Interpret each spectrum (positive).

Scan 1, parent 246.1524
strong (>30%): 246.152 [precursor] 229.126 [C12H21O2S+ (NH3 lost)] 200.146 [C11H22NS+ (CH2O2 lost)] 194.106 142.159 [C9H20N+] 87.044 [C4H7O2+] 81.070 [C6H9+]
medium (5-30%): 186.112 185.101 176.096 172.097 101.059 [C5H9O2+] 101.042 [C5H9S+] 87.026 [C4H7S+]
Tentatively 2-octyl-1,3-thiazolidine-4-carboxylic acid, CCCCCCCCC1NC(C(=O)O)CS1 (C12H23NO2S, [M+H]+). Class: Carboxylic acids and derivatives. Retention time: 225 s.
Chance of each structure for C12H23NO2S [M+H]+: 0.63 2-octyl-1,3-thiazolidine-4-carboxylic acid, CCCCCCCCC1NC(C(=O)O)CS1; 0.37 none of these

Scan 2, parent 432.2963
strong (>30%): 372.275 [C20H38NO5+ (C2H4O2 lost)] 354.264 [C20H36NO4+ (C2H6O3 lost)] 104.034 [C3H6NO3+]
medium (5-30%): 336.254 [C20H34NO3+ (C2H8O4 lost)] 290.247 [C19H32NO+] 263.237 [C18H31O+] 151.039 [C8H7O3+] 146.044 [C5H8NO4+] 133.102 [C10H13+] 124.039 [C6H6NO2+] 121.101 [C9H13+] 109.101 [C8H13+] 95.085 [C7H11+] 81.070 [C6H9+]
[M+H]+ of C22H41NO7; a weak lead is 4-acetyloxy-2-amino-3,5,14-trihydroxyicos-6-enoic acid, CCCCCCC(O)CCCCCCC=CC(O)C(OC(C)=O)C(O)C(N)C(=O)O or something close to it. Retention time: 246 s.

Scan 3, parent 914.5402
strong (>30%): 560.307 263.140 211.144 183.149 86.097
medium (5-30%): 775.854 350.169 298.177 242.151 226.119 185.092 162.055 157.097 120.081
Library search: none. Formula: undetermined. Low-mass fragments fit 120.081 C8H10N+, 86.097 C5H12N+. Retention time: 207 s.

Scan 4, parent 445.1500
strong (>30%): 177.055 [C10H9O3+] 145.029 [C9H5O2+]
medium (5-30%): 251.092 [C13H15O5+] 119.085 [C9H11+]
weak (<5%): 427.146 337.300 229.201 117.034 86.096
Tentatively Diferuloyl glycerol, COc1cc(C=CC(=O)OCC(O)COC(=O)C=Cc2ccc(O)c(OC)c2)ccc1O (C23H24O9, [M+H]+). Class: Cinnamic acids and derivatives. Retention time: 232 s.
Chance of each structure for C23H24O9 [M+H]+: 0.59 Diferuloyl glycerol, COc1cc(C=CC(=O)OCC(O)COC(=O)C=Cc2ccc(O)c(OC)c2)ccc1O; 0.26 1,2-diferuloyl-glycerol, COc1cc(C=CC(=O)OCC(CO)OC(=O)C=Cc2ccc(O)c(OC)c2)ccc1O; 0.15 none of these

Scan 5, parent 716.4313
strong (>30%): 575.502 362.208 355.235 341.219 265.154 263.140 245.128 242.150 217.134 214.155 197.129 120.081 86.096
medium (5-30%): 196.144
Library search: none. Formula: undetermined. Low-mass fragments fit 120.081 C8H10N+, 86.096 C5H12N+. Retention time: 199 s.

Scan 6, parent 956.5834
strong (>30%): 673.397 376.222 298.176 211.144 [C11H19N2O2+] 183.149 [C10H19N2O+] 86.096 [C5H12N+]
medium (5-30%): 581.366 553.371 463.254 280.163 279.172 [C15H23N2O3+] 185.092 [C8H13N2O3+] 157.097 [C7H13N2O2+] 143.117 [C7H15N2O+]
Ion formula probably C48H78N9O11+. Retention time: 224 s.

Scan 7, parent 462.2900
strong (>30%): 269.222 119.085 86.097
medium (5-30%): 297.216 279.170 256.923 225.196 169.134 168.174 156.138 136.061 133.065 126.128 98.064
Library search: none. Formula: undetermined. Low-mass fragments fit 168.174 C11H22N+, 126.128 C8H16N+, 119.085 C9H11+, 86.097 C5H12N+. Retention time: 243 s.

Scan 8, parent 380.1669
strong (>30%): 380.165 [precursor]
medium (5-30%): 232.112 [C17H14N+] 131.049 [C9H7O+] 107.049 [C7H7O+] 103.054 [C8H7+]
weak (<5%): 124.998 79.054 [C6H7+]
Ion C26H22NO2+, likely [M]+ of C26H22NO2; structure open. Retention time: 243 s.
Chance of each structure for C26H22NO2 [M]+: 0.07 O=C(O)C(Cc1ccccc1)[n+]1cc(-c2ccccc2)cc(-c2ccccc2)c1 (in silico); 0.05 O=C(O)C(Cc1ccccc1)[n+]1c(-c2ccccc2)cccc1-c1ccccc1 (in silico); 0.88 none of these

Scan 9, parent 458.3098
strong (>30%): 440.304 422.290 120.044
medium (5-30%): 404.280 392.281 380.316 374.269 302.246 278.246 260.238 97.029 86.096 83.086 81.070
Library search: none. Formula: undetermined. Precursor loses 2 H2O to 422.290, 3 H2O to 404.280. Low-mass fragments fit 86.096 C5H12N+, 83.086 C6H11+, 81.070 C6H9+. Retention time: 264 s.

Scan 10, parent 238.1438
strong (>30%): 238.144 [precursor] 178.123 [C11H16NO+ (C2H4O2 lost)]
medium (5-30%): 206.118 [C12H16NO2+ (CH4O lost)]
weak (<5%): 180.163 136.112 109.064 [C7H9O+] 99.981 94.065 [C6H8N+]
Ion C13H20NO3+, likely [M+H]+ of C13H19NO3; structure open. Retention time: 246 s.

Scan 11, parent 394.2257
strong (>30%): 359.189 [C18H31O5S+ (H2O + NH3 lost)] 316.134 [C15H24O5S+•] 304.132 279.231 277.216 135.117 [C10H15+] 121.101 [C9H13+] 109.101 [C8H13+] 95.086 [C7H11+] 93.070 [C7H9+] 81.070 [C6H9+] 79.055 [C6H7+]
medium (5-30%): 123.117 [C9H15+] 107.085 [C8H11+]
Ion C18H36NO6S+, likely [M+NH4]+ of C18H32O6S; structure open. Retention time: 232 s.

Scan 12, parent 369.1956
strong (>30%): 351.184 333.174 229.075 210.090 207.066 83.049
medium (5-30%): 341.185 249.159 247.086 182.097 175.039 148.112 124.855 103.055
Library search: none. Tentative formulas, best first: C17H29N4O3S+ (80% of fragment height). Precursor loses H2O to 351.184, 2 H2O to 333.174. Low-mass fragments fit 148.112 C10H14N+, 103.055 C8H7+. Retention time: 229 s.

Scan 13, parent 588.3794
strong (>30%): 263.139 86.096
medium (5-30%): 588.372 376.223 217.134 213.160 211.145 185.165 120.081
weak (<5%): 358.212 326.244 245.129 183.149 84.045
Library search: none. Formula: undetermined. Low-mass fragments fit 120.081 C8H10N+, 86.096 C5H12N+. Retention time: 199 s.

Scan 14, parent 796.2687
strong (>30%): 177.055 [C10H9O3+]
medium (5-30%): 515.153 [C26H27O11+] 303.084 [C16H15O6+] 145.028 [C9H5O2+] 86.097
weak (<5%): 109.028 [C6H5O2+]
Ion C36H46NO19+, likely [M+NH4]+ of C36H42O19; structure open. Class: Carboxylic acids and derivatives. Retention time: 211 s.
Chance of each structure for C36H42O19 [M+NH4]+: 0.13 Smilaside a, COc1cc(C=CC(=O)OCC2OC(CO)(OC3OC(COC(C)=O)C(OC(C)=O)C(O)C3O)C(OC(=O)C=Cc3ccc(O)c(OC)c3)C2O)ccc1O; 0.08 COc1cc(C=CC(=O)OCC2OC(CO)(OC3OC(COC(C)=O)C(O)C(O)C3OC(C)=O)C(OC(=O)C=Cc3ccc(O)c(OC)c3)C2O)ccc1O; 0.03 COc1cc(C=CC(=O)OCC2OC(CO)(OC3OC(COC(C)=O)C(O)C(OC(C)=O)C3O)C(OC(=O)C=Cc3ccc(O)c(OC)c3)C2O)ccc1O; 0.76 none of these

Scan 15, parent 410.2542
strong (>30%): 410.254 [precursor] 378.228 [C21H32NO5+ (CH4O lost)] 203.180 [C15H23+] 147.117 [C11H15+]
medium (5-30%): 188.055 [C7H10NO5+] 161.133 [C12H17+] 133.101 [C10H13+] 121.101 [C9H13+] 119.085 [C9H11+] 109.101 [C8H13+] 107.086 [C8H11+] 105.070 [C8H9+] 95.086 [C7H11+] 81.070 [C6H9+]
Ion formula probably C22H36NO6+. This ion alone may not settle the call. Retention time: 222 s.

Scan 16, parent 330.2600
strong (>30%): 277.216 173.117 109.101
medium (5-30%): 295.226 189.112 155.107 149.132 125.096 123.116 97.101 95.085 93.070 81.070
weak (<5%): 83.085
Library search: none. Formula: undetermined. Low-mass fragments fit 109.101 C8H13+, 97.101 C7H13+, 95.085 C7H11+, 93.070 C7H9+, 81.070 C6H9+. Retention time: 227 s.

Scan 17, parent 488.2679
strong (>30%): 266.068 [C9H16NO6S+] 248.058 [C9H14NO5S+] 146.027 [C5H8NO2S+] 95.085 [C7H11+] 81.070 [C6H9+]
medium (5-30%): 188.037 [C7H10NO3S+] 158.026 [C6H8NO2S+] 149.133 [C11H17+] 137.132 [C10H17+] 121.101 [C9H13+] 109.101 [C8H13+] 100.022 [C4H6NS+] 93.070 [C7H9+] 86.097 [C5H12N+]
Ion formula probably C24H42NO7S+. Retention time: 260 s.

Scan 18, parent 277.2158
strong (>30%): 277.216 [precursor] 172.097 93.070 [C7H9+]
medium (5-30%): 259.206 [C18H27O+ (H2O lost)] 163.112 [C11H15O+] 161.133 [C12H17+] 149.133 [C11H17+] 135.117 [C10H15+] 121.101 [C9H13+] 107.085 [C8H11+] 95.085 [C7H11+] 87.044 [C4H7O2+] 81.070 [C6H9+] 79.054 [C6H7+]
Ion formula C18H29O2+; adduct and structure open. Possibly formed in the source. Retention time: 225 s.

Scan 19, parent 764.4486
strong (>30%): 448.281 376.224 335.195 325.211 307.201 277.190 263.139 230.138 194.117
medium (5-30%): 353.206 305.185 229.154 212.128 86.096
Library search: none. Formula: undetermined. Low-mass fragments fit 86.096 C5H12N+. Retention time: 197 s.

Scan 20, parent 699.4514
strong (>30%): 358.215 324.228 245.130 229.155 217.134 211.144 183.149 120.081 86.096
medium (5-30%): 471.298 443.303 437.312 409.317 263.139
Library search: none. Formula: undetermined. Low-mass fragments fit 120.081 C8H10N+, 86.096 C5H12N+. Retention time: 215 s.

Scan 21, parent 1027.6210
strong (>30%): 298.175 211.144 [C11H19N2O2+] 183.149 [C10H19N2O+] 86.097 [C5H12N+]
medium (5-30%): 673.393 652.403 463.255 376.223 280.166 [C14H22N3O3+] 242.150 [C11H20N3O3+] 226.119 [C10H16N3O3+] 197.128 [C10H17N2O2+] 185.092 [C8H13N2O3+] 157.098 [C7H13N2O2+]
Ion formula probably C51H83N10O12+. Retention time: 223 s.

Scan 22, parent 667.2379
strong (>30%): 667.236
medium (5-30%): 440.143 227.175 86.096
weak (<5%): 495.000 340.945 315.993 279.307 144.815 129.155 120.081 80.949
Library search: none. Formula: undetermined. Low-mass fragments fit 120.081 C8H10N+, 86.096 C5H12N+. Retention time: 204 s.

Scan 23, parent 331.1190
strong (>30%): 331.119 [precursor] 83.060 [C4H7N2+]
medium (5-30%): 249.067 [C15H9N2O2+ (C4H6N2 lost)]
weak (<5%): 205.258 202.072 120.081 86.097
Tentatively Auranthine, O=C1NC2CCc3nc4ccccc4c(=O)n3C2=Nc2ccccc21 (C19H14N4O2, [M+H]+). Class: Benzodiazepines. Retention time: 198 s.
Chance of each structure for C19H14N4O2 [M+H]+: 0.58 Auranthine, O=C1NC2CCc3nc4ccccc4c(=O)n3C2=Nc2ccccc21; 0.03 Cn1cncc1C1(O)c2ccccc2-n2c1nc1ccccc1c2=O (in silico); 0.03 N#CCCC1NC(=O)c2ccccc2-n2c1nc1ccccc1c2=O; 0.36 none of these

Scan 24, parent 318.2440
strong (>30%): 318.242 [precursor]
medium (5-30%): 182.118 [C10H16NO2+] 136.112 [C9H14N+] 81.070 [C6H9+]
weak (<5%): 298.192 181.110 [C10H15NO2+•] 170.889 166.087 [C9H12NO2+] 95.085 [C7H11+]
Ion C20H32NO2+, likely [M+H]+ of C20H31NO2; structure open. Retention time: 256 s.

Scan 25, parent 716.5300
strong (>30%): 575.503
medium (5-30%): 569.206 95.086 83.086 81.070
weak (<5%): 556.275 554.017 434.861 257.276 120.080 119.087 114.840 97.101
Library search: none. Tentative formulas, best first: C39H74NO10+ (69% of fragment height). Low-mass fragments fit 95.086 C7H11+, 83.086 C6H11+, 81.070 C6H9+. Retention time: 259 s.

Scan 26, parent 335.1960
strong (>30%): 335.195 [precursor]
medium (5-30%): 307.201 [C17H27N2O3+ (CO lost)] 279.134 [C14H19N2O4+ (C4H8 lost)] 148.112 [C10H14N+]
weak (<5%): 235.144 [C13H19N2O2+] 232.869 221.128 [C12H17N2O2+] 214.131 165.067 [C8H9N2O2+]
Ion C18H27N2O4+, likely [M+H]+ of C18H26N2O4; structure open. Retention time: 220 s.
Chance of each structure for C18H26N2O4 [M+H]+: 0.13 CC(C)(C)OC(=O)NC1CCN(C(C(=O)O)c2ccccc2)CC1; 0.06 1-Boc-4-[3-(ethoxycarbonyl)phenyl]piperazine, CCOC(=O)c1cccc(N2CCN(C(=O)OC(C)(C)C)CC2)c1; 0.81 none of these

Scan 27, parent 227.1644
strong (>30%): 159.117 [C12H15+ (CH8O3 lost)] 135.117 [C10H15+ (C3H8O3 lost)] 95.086 [C7H11+] 93.070 [C7H9+] 90.977 81.070 [C6H9+]
medium (5-30%): 177.127 [C12H17O+ (CH6O2 lost)] 149.132 [C11H17+ (C2H6O3 lost)] 133.101 [C10H13+ (C3H10O3 lost)] 131.086 [C10H11+ (C3H12O3 lost)] 117.070 [C9H9+] 107.086 [C8H11+] 100.112 91.054 [C7H7+]
Ion C13H23O3+, likely [M+H]+ of C13H22O3; structure open. Retention time: 258 s.

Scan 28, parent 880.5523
strong (>30%): 526.324 298.176 242.150 [C11H20N3O3+] 229.155 [C11H21N2O3+] 211.144 [C11H19N2O2+] 183.149 [C10H19N2O+] 86.097 [C5H12N+]
medium (5-30%): 652.403 539.318 316.187 280.165 [C14H22N3O3+] 197.128 [C10H17N2O2+] 185.092 [C8H13N2O3+] 157.097 [C7H13N2O2+]
Ion formula probably C42H74N9O11+. Retention time: 200 s.

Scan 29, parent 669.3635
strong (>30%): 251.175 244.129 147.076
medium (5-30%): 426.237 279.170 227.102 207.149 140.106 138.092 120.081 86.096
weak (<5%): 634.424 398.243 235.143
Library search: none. Formula: undetermined. Low-mass fragments fit 147.076 C5H11N2O3+, 120.081 C8H10N+, 86.096 C5H12N+. Retention time: 214 s.

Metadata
Organism: Zea mays
MS platform: Q-Exactive
Preparation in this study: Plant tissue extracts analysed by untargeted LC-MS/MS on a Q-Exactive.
Treatment: uninoculated control
Time: time point T3
Material: seed
Dataset: Corn Time Laps II
